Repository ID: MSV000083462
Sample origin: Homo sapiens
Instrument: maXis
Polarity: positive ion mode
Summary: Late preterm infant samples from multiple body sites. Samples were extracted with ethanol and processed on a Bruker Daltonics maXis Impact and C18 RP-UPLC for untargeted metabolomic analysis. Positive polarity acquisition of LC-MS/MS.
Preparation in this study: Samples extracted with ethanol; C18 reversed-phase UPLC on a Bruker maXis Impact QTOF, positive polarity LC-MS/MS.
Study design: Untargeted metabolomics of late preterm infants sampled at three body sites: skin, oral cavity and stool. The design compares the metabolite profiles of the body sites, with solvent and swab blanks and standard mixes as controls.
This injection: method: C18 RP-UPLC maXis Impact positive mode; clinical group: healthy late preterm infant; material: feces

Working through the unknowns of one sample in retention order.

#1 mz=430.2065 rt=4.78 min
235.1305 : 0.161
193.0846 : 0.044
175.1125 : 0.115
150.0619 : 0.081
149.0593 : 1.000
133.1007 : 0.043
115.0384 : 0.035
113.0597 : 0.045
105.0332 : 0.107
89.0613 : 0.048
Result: Ion C20H32NO9+, likely [M+NH4]+ of C20H28O9; structure open. This scan alone may not settle the call.
Peaks:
105.0332: C7H5O+
113.0597: C6H9O2+
133.1007: C10H13+
149.0593: C9H9O2+
193.0846: C11H13O3+

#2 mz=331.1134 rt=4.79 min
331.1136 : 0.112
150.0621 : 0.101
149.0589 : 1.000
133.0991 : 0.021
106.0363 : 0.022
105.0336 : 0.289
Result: Ion C16H20NaO6+, likely [M+Na]+ of C16H20O6; structure open.
Candidates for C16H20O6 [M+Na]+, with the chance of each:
2-[2-(2-prop-2-enoyloxyethoxy)ethoxy]ethyl benzoate, C=CC(=O)OCCOCCOCCOC(=O)c1ccccc1 (9%)
CCOC(=O)CC1(C2(c3ccccc3)OCCO2)OCCO1 (8%)
not listed (83%)
Peaks:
105.0336: C7H5O+
149.0589: C9H9O2+
331.1136: C16H20NaO6+ precursor

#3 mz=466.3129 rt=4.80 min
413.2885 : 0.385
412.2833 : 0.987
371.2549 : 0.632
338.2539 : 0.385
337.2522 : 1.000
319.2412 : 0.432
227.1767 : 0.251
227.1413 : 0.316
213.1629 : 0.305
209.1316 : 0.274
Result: [M+H]+ of C26H43NO6; probably glycocholic acid, CC(CCC(=O)NCC(=O)O)C1CCC2C3C(O)CC4CC(O)CCC4(C)C3CC(O)C12C or a near isomer. Class: Steroids and steroid derivatives.
Peaks:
209.1316: C16H17+
213.1629: C16H21+
319.2412: C24H31+
337.2522: C24H33O+
412.2833: C26H38NO3+ (loss of 3 H2O)

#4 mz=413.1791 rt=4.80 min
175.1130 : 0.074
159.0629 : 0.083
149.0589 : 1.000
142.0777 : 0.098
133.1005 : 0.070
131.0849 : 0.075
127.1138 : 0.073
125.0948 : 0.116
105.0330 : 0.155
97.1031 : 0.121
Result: Ion formula probably C20H29O9+.
Peaks:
105.0330: C7H5O+
125.0948: C8H13O+
131.0849: C10H11+
133.1005: C10H13+
149.0589: C9H9O2+

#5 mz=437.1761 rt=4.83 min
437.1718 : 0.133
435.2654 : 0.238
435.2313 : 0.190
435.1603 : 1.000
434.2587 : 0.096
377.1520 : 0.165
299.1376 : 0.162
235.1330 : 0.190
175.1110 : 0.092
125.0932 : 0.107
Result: Ion formula probably C20H30NaO9+.

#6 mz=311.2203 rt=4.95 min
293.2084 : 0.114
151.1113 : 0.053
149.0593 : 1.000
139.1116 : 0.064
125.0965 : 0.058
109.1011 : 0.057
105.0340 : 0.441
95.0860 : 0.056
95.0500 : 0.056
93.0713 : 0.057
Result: Composition C18H31O4+; not identified further. This scan alone may not settle the call.
Peaks:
95.0860: C7H11+
105.0340: C7H5O+
109.1011: C8H13+
125.0965: C8H13O+
139.1116: C9H15O+
149.0593: C9H9O2+
151.1113: C10H15O+

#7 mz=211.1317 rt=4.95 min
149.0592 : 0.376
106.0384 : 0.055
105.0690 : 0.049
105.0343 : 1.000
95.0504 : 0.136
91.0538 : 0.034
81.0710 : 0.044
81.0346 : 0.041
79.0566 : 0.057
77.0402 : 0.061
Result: Composition C12H19O3+; not identified further. This scan alone may not settle the call.

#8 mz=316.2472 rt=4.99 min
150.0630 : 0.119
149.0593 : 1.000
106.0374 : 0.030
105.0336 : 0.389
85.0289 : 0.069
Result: Ion formula probably C17H34NO4+.
Peaks:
85.0289: C4H5O2+
105.0336: C7H5O+
149.0593: C9H9O2+

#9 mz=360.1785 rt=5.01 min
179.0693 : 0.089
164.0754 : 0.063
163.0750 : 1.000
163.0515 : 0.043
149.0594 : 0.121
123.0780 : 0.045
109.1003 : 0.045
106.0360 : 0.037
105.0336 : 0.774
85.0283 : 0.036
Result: Tentatively Di(propylene glycol) dibenzoate, CC(COCC(C)OC(=O)c1ccccc1)OC(=O)c1ccccc1 (C20H22O5, [M+NH4]+). Class: Benzene and substituted derivatives.
Candidates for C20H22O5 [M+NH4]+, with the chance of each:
Di(propylene glycol) dibenzoate, CC(COCC(C)OC(=O)c1ccccc1)OC(=O)c1ccccc1 (62%)
2-(2-benzoyloxypropoxy)propyl benzoate, CC(COC(=O)c1ccccc1)OCC(C)OC(=O)c1ccccc1 (14%)
2-(1-benzoyloxypropan-2-yloxy)propyl benzoate, CC(COC(=O)c1ccccc1)OC(C)COC(=O)c1ccccc1 (6%)
3-(3-benzoyloxypropoxy)propyl benzoate, O=C(OCCCOCCCOC(=O)c1ccccc1)c1ccccc1 (4%)
not listed (14%)
Peaks:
105.0336: C7H5O+
109.1003: C8H13+
149.0594: C9H9O2+
163.0750: C10H11O2+
179.0693: C10H11O3+

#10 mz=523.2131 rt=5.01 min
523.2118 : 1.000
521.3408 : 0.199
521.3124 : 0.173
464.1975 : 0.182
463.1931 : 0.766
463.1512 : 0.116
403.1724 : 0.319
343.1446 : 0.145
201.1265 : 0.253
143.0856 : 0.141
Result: Ion formula probably C24H36NaO11+. This scan alone may not settle the call.
Peaks:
143.0856: C11H11+
201.1265: C14H17O+
463.1931: C22H32NaO9+ (loss of C2H4O2)
523.2118: C24H36NaO11+ precursor

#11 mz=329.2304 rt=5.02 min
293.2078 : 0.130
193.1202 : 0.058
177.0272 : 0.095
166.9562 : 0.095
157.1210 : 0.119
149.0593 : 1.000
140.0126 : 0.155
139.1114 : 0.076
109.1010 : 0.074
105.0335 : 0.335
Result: Ion C18H33O5+, likely [M+H]+ of C18H32O5; structure open.
Peaks:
105.0335: C7H5O+
109.1010: C8H13+
139.1114: C9H15O+
149.0593: C9H9O2+
157.1210: C9H17O2+

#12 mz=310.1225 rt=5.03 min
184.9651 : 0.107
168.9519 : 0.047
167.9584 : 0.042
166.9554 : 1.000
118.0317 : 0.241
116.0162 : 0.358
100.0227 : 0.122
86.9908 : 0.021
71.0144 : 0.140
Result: Ion formula probably C12H25NO4PS+.
Candidates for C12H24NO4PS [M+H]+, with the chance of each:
CCCCOP(=O)(OCCCC)SC=CC(=O)NC (in silico) (13%)
not listed (87%)
Peaks:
116.0162: C4H6NOS+
118.0317: C4H8NOS+
166.9554: C3H4O4PS+

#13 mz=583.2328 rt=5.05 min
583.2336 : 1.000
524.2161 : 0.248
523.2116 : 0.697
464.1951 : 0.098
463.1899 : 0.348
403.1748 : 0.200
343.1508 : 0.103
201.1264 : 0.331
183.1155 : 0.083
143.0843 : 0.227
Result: Ion formula probably C26H40NaO13+. This scan alone may not settle the call.
Peaks:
143.0843: C11H11+
183.1155: C14H15+
201.1264: C14H17O+
343.1508: C18H24NaO5+
523.2116: C24H36NaO11+ (loss of C2H4O2)
583.2336: C26H40NaO13+ precursor

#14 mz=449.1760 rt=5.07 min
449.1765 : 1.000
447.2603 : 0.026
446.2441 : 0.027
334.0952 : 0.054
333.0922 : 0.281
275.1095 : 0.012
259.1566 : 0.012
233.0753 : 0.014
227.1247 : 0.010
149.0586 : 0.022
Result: Ion formula probably C21H30NaO9+. This scan alone may not settle the call.
Peaks:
149.0586: C9H9O2+
275.1095: C10H20NaO7+
333.0922: C15H18NaO7+
449.1765: C21H30NaO9+ precursor

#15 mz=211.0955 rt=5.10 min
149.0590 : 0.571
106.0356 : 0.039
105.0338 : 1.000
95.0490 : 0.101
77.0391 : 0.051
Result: Likely 2-(2-Hydroxyethoxy)ethyl benzoate, O=C(OCCOCCO)c1ccccc1 (C11H14O4, [M+H]+). Class: Benzene and substituted derivatives.
Candidates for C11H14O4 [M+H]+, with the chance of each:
2-(2-Hydroxyethoxy)ethyl benzoate, O=C(OCCOCCO)c1ccccc1 (75%)
not listed (25%)
Peaks:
77.0391: C6H5+ phenyl
95.0490: C6H7O+
105.0338: C7H5O+ benzoyl
149.0590: C9H9O2+ (piece *CCOC(=O)c1ccccc1)

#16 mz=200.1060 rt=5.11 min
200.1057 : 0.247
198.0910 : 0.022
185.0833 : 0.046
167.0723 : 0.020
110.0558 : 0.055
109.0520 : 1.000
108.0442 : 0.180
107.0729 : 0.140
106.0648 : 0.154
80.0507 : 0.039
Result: Tentatively 3-(4-methylanilino)phenol, Cc1ccc(Nc2cccc(O)c2)cc1 or a related isomer (C13H13NO, [M+H]+).
Peaks:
106.0648: C7H8N+ (loss of C6H6O)
107.0729: C7H9N+•
108.0442: C6H6NO+ (loss of C7H8)
109.0520: C6H7NO+•
200.1057: C13H14NO+ precursor

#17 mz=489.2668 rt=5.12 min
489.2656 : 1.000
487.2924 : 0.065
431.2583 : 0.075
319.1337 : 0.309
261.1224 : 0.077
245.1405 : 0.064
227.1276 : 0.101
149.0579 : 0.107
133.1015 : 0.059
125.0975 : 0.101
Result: Ion formula probably C22H42NaO10+. This scan alone may not settle the call.

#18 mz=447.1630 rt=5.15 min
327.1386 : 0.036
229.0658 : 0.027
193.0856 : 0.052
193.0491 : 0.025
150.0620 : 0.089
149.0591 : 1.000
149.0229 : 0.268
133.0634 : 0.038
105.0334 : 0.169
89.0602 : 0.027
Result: Ion C23H27O9+, likely [M+H]+ of C23H26O9; structure open. Class: Benzene and substituted derivatives.
Candidates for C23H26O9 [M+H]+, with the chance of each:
O=C(OCCOCCOCCOCCOC(=O)c1ccccc1C(=O)O)c1ccccc1 (in silico) (13%)
O=C(OCCOCCOC(=O)c1ccccc1C(=O)OCCOCCO)c1ccccc1 (in silico) (6%)
not listed (81%)
Peaks:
105.0334: C7H5O+
149.0229: C8H5O3+
149.0591: C9H9O2+
193.0856: C11H13O3+

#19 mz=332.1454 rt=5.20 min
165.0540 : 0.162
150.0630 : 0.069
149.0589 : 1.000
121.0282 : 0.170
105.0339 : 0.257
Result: Unknown.

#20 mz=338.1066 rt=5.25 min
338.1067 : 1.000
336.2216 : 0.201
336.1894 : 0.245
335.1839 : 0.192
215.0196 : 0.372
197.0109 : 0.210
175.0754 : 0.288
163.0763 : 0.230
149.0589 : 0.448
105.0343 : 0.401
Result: Ion formula probably C18H18NaO5+. What was isolated is the M+1 isotope of that ion.

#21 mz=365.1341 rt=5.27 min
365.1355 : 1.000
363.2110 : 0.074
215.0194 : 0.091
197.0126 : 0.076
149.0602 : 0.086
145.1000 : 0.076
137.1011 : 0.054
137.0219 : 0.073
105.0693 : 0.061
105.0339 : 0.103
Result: Ion formula probably C20H22NaO5+.
Peaks:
105.0339: C7H5O+
105.0693: C8H9+
145.1000: C11H13+
149.0602: C9H9O2+
365.1355: C20H22NaO5+ precursor

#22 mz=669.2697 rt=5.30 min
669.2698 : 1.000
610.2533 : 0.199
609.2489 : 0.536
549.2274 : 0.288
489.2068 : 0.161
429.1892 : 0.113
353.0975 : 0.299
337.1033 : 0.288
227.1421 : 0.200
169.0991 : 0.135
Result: Ion formula probably C30H46NaO15+.
Peaks:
227.1421: C16H19O+
429.1892: C22H30NaO7+
489.2068: C24H34NaO9+
549.2274: C26H38NaO11+
609.2489: C28H42NaO13+ (loss of C2H4O2)
669.2698: C30H46NaO15+ precursor

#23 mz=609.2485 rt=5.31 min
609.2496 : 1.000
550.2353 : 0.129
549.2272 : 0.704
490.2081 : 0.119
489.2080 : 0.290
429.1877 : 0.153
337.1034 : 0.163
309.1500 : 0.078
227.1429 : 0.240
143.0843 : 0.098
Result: Ion C28H42NaO13+, likely [M+Na]+ of C28H42O13; structure open. This scan alone may not settle the call.
Peaks:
143.0843: C11H11+
227.1429: C16H19O+
429.1877: C22H30NaO7+
489.2080: C24H34NaO9+
549.2272: C26H38NaO11+ (loss of C2H4O2)
550.2353: C26H39NaO11+•
609.2496: C28H42NaO13+ precursor

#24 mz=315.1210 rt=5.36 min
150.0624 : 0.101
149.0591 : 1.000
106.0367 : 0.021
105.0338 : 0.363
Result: Tentatively Diethylene glycol dibenzoate, O=C(OCCOCCOC(=O)c1ccccc1)c1ccccc1 (C18H18O5, [M+H]+).
Candidates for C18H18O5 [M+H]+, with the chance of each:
Diethylene glycol dibenzoate, O=C(OCCOCCOC(=O)c1ccccc1)c1ccccc1 (56%)
not listed (44%)
Peaks:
105.0338: C7H5O+
149.0591: C9H9O2+

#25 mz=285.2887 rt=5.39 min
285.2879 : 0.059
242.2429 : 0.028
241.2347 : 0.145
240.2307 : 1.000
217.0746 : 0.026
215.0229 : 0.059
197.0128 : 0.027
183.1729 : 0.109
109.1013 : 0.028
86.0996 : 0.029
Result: Tentatively N-[3-(Dimethylamino)propyl]dodecanamide, CCCCCCCCCCCC(=O)NCCCN(C)C or a related isomer (C17H36N2O, [M+H]+). This spectrum alone may not be enough to confirm it.
Candidates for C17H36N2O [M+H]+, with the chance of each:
N-[3-(Dimethylamino)propyl]dodecanamide, CCCCCCCCCCCC(=O)NCCCN(C)C (51%)
not listed (49%)
Peaks:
240.2307: C15H30NO+ (loss of C2H7N)
285.2879: C17H37N2O+ precursor

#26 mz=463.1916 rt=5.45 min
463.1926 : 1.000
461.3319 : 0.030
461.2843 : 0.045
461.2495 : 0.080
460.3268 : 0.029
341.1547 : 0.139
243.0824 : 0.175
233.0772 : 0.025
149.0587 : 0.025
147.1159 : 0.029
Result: Ion C22H32NaO9+, likely [M+Na]+ of C22H32O9; structure open. This scan alone may not settle the call.
Peaks:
147.1159: C11H15+
149.0587: C9H9O2+
233.0772: C11H14NaO4+
243.0824: C9H16NaO6+
341.1547: C15H26NaO7+
463.1926: C22H32NaO9+ precursor

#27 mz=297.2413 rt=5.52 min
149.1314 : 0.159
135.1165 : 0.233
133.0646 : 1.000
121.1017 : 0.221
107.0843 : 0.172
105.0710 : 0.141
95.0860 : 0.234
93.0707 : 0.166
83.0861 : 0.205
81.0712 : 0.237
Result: Composition C18H33O3+; not identified further. This scan alone may not settle the call.
Peaks:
83.0861: C6H11+
95.0860: C7H11+
107.0843: C8H11+
121.1017: C9H13+
133.0646: C9H9O+
135.1165: C10H15+
149.1314: C11H17+

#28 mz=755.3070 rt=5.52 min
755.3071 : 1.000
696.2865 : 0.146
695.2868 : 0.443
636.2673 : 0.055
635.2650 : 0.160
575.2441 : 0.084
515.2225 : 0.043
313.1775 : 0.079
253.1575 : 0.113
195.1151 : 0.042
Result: Ion formula probably C34H52NaO17+.
Peaks:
253.1575: C18H21O+
515.2225: C26H36NaO9+
575.2441: C28H40NaO11+
635.2650: C30H44NaO13+
695.2868: C32H48NaO15+ (loss of C2H4O2)
755.3071: C34H52NaO17+ precursor

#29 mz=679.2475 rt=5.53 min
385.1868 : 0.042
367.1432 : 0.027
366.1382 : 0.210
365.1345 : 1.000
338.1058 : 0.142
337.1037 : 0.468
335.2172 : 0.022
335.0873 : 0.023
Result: Candidate ion formulas, none certain: C35H39N2O12+, score 0.11.

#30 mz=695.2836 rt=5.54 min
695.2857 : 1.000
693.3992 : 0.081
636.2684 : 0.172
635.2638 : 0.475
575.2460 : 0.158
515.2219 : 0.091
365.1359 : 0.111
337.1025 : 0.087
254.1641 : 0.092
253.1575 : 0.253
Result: Ion C32H48NaO15+, likely [M+Na]+ of C32H48O15; structure open. This scan alone may not settle the call.
Peaks:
253.1575: C18H21O+
254.1641: C16H23NaO+•
337.1025: C18H18NaO5+
515.2219: C26H36NaO9+
635.2638: C30H44NaO13+ (loss of C2H4O2)
695.2857: C32H48NaO15+ precursor

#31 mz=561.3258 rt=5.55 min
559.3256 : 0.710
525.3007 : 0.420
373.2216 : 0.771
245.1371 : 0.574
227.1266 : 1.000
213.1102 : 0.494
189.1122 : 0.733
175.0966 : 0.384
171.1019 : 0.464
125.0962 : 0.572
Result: Ion formula probably C28H49O11+.

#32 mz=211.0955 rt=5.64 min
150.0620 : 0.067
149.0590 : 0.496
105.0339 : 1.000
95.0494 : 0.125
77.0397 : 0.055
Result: Likely 2-(2-Hydroxyethoxy)ethyl benzoate, O=C(OCCOCCO)c1ccccc1 (C11H14O4, [M+H]+). Class: Benzene and substituted derivatives.
Candidates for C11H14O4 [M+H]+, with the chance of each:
2-(2-Hydroxyethoxy)ethyl benzoate, O=C(OCCOCCO)c1ccccc1 (75%)
not listed (25%)
Peaks:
95.0494: C6H7O+
105.0339: C7H5O+ benzoyl
149.0590: C9H9O2+ (piece *CCOC(=O)c1ccccc1)

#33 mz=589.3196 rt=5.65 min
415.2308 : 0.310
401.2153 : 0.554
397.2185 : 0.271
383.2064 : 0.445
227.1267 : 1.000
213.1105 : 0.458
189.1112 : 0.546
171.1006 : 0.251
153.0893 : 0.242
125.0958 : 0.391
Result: Ion formula probably C29H49O12+.
Peaks:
125.0958: C8H13O+
171.1006: C9H15O3+
189.1112: C9H17O4+
227.1267: C12H19O4+
383.2064: C20H31O7+
401.2153: C20H33O8+
415.2308: C21H35O8+

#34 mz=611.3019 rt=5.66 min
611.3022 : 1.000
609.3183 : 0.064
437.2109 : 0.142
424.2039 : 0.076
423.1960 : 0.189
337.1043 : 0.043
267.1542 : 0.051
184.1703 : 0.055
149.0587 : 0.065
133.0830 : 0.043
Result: Composition C29H48NaO12+; not identified further. This scan alone may not settle the call.
